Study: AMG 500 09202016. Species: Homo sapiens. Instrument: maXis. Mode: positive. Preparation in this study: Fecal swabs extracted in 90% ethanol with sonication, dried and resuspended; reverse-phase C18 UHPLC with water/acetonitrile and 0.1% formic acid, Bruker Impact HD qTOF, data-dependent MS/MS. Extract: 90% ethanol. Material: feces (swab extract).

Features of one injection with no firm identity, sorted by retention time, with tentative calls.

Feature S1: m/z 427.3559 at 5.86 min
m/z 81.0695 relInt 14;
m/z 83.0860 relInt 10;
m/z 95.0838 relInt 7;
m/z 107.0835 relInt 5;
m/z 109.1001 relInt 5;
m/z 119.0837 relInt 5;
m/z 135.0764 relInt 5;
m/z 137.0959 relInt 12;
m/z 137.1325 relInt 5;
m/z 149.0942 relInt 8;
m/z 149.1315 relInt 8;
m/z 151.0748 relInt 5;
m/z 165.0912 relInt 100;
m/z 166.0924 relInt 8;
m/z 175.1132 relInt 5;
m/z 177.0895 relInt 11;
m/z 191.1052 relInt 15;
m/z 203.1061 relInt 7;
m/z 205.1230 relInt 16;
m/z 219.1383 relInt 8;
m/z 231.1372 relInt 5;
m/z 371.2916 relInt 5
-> C29H47O2+; most likely C29H46O2 as [M+H]+. No structure assigned. Likely class: Prenol lipids.
Assigned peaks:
- 231.1372 C15H19O2+
- 219.1383 C14H19O2+
- 205.1230 C13H17O2+
- 203.1061 C13H15O2+
- 165.0912 C10H13O2+
- 151.0748 C9H11O2+
- 149.1315 C11H17+
- 137.1325 C10H17+
- 137.0959 C9H13O+
- 109.1001 C8H13+
- 83.0860 C6H11+
- 81.0695 C6H9+
Possible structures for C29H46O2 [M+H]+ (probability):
- CC(C)=CCCC(C)=CCCC(C)CCCC1(C)CCc2c(C)c(O)c(C)c(C)c2O1 (21%)
- Cc1c(C)c2c(c(C)c1O)CCC(C)(CCCC(C)CC=CC(C)C=CCC(C)C)O2 (12%)
- C=CC(C(C)CCC=C(C)CCCC(C)C)C1(C)CCc2c(C)c(O)c(C)c(C)c2O1 (4%)
- something else (63%)

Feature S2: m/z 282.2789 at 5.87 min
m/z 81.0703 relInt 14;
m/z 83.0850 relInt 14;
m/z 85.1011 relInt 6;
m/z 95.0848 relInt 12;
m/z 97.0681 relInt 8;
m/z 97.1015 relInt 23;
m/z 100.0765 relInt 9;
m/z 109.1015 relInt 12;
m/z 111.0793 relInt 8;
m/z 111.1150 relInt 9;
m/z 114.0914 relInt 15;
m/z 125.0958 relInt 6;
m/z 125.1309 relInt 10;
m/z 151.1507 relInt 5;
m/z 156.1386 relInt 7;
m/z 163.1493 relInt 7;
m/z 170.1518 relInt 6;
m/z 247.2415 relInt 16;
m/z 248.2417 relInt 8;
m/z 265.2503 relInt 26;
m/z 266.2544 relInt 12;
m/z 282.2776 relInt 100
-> Ion formula C18H36NO+; adduct and structure open.

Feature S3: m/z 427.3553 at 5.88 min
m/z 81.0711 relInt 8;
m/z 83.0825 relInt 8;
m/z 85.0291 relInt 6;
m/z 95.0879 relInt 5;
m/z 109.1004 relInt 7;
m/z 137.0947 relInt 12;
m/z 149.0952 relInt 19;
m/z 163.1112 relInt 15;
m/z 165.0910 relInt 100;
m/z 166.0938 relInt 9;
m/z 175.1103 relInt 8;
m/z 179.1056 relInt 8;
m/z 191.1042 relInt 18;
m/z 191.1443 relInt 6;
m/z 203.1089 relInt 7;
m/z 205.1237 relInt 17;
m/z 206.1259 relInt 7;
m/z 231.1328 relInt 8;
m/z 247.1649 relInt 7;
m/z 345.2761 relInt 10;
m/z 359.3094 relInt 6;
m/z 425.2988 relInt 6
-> Ion formula probably C29H47O2+. Likely class: Prenol lipids.
Assigned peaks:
- 179.1056 C11H15O2+
- 165.0910 C10H13O2+
- 163.1112 C11H15O+
- 149.0952 C10H13O+
- 109.1004 C8H13+
- 85.0291 C4H5O2+
Possible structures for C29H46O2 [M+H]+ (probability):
- CC(C)=CCCC(C)=CCCC(C)CCCC1(C)CCc2c(C)c(O)c(C)c(C)c2O1 (33%)
- Cc1c(C)c2c(c(C)c1O)CCC(C)(CCCC(C)CC=CC(C)C=CCC(C)C)O2 (7%)
- C=CC(C(C)CCC=C(C)CCCC(C)C)C1(C)CCc2c(C)c(O)c(C)c(C)c2O1 (5%)
- something else (55%)

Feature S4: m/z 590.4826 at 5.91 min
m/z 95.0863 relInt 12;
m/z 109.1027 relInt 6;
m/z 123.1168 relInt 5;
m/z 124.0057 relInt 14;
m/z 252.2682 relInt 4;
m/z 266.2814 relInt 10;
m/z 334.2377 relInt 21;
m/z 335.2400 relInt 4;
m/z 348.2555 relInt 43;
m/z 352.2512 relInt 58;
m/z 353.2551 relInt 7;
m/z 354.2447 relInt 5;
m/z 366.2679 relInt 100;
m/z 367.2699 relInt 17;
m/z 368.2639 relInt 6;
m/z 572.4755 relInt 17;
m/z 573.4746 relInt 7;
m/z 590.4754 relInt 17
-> Ranked ion formulas (unconfirmed): C33H68NO5S+ (score 0.14, explains 47%). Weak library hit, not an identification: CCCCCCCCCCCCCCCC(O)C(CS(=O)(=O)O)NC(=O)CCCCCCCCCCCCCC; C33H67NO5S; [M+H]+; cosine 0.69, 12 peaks.

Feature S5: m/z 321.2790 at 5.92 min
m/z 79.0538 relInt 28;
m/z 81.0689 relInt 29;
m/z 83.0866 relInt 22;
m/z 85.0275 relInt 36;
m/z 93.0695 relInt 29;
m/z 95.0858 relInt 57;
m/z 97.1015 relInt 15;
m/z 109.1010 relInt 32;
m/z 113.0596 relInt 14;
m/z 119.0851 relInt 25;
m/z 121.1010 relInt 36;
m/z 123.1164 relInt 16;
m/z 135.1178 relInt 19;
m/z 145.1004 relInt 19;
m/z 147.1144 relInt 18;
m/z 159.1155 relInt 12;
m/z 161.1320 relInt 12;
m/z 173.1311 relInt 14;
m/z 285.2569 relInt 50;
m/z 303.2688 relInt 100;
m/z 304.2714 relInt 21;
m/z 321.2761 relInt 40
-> Ion formula C21H37O2+; adduct and structure open. A better scan would help confirm this.
Assigned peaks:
- 321.2761 precursor
- 303.2688 C21H35O+ loss of H2O
- 285.2569 C21H33+ loss of 2 H2O
- 161.1320 C12H17+
- 145.1004 C11H13+
- 123.1164 C9H15+
- 121.1010 C9H13+
- 119.0851 C9H11+
- 113.0596 C6H9O2+
- 109.1010 C8H13+
- 97.1015 C7H13+
- 95.0858 C7H11+
- 93.0695 C7H9+
- 85.0275 C4H5O2+
- 81.0689 C6H9+
- 79.0538 C6H7+

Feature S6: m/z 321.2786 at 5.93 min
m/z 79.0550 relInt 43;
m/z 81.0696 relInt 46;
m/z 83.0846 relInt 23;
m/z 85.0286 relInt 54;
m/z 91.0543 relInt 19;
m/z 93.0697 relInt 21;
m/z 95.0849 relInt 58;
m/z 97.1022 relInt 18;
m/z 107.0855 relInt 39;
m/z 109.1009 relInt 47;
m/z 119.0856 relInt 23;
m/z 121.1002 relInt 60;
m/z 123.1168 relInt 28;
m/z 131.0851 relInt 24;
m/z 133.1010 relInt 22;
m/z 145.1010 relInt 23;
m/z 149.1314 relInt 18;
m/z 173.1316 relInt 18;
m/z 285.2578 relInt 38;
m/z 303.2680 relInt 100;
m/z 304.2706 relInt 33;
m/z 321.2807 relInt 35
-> A weak lead: FA 21:3, C21H36O2, [M+H]+.
Assigned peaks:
- 321.2807 precursor
- 303.2680 C21H35O+ loss of H2O
- 285.2578 C21H33+ loss of 2 H2O
- 173.1316 C13H17+
- 149.1314 C11H17+
- 145.1010 C11H13+
- 133.1010 C10H13+
- 131.0851 C10H11+
- 123.1168 C9H15+
- 121.1002 C9H13+
- 119.0856 C9H11+
- 109.1009 C8H13+
- 107.0855 C8H11+
- 95.0849 C7H11+
- 93.0697 C7H9+
- 91.0543 C7H7+
- 85.0286 C4H5O2+
- 83.0846 C6H11+
- 81.0696 C6H9+
- 79.0550 C6H7+

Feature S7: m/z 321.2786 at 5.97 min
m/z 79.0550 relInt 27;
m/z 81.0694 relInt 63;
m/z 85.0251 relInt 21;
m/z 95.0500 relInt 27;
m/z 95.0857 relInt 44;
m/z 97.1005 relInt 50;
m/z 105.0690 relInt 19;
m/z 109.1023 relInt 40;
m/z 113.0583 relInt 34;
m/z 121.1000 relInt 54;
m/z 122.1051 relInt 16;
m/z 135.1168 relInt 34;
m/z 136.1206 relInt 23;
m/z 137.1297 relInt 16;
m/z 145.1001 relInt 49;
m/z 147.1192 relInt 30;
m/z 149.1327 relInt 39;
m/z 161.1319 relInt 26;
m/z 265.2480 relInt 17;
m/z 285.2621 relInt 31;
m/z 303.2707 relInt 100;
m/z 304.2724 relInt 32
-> Ion formula C21H37O2+; adduct and structure open. A better scan would help confirm this.
Assigned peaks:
- 161.1319 C12H17+
- 149.1327 C11H17+
- 145.1001 C11H13+
- 135.1168 C10H15+
- 121.1000 C9H13+
- 105.0690 C8H9+
- 97.1005 C7H13+
- 95.0857 C7H11+
- 95.0500 C6H7O+
- 81.0694 C6H9+
- 79.0550 C6H7+

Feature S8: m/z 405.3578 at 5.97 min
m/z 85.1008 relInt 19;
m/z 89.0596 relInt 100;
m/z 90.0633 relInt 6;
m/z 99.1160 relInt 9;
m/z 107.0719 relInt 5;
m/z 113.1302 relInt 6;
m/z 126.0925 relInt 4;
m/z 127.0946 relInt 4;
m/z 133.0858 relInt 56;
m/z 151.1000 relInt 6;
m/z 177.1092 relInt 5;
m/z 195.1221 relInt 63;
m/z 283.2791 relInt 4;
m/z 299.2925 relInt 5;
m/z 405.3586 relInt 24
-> [M+H]+ of C23H48O5; a weak lead is 2-[2-[2-(2-pentadecoxyethoxy)ethoxy]ethoxy]ethanol, CCCCCCCCCCCCCCCOCCOCCOCCOCCO or something close to it. Likely class: Organooxygen compounds.
Assigned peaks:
- 405.3586 precursor
- 195.1221 C8H19O5+
- 99.1160 C7H15+
- 85.1008 C6H13+
Possible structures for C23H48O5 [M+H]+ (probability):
- 2-[2-[2-(2-pentadecoxyethoxy)ethoxy]ethoxy]ethanol, CCCCCCCCCCCCCCCOCCOCCOCCOCCO (67%)
- something else (33%)
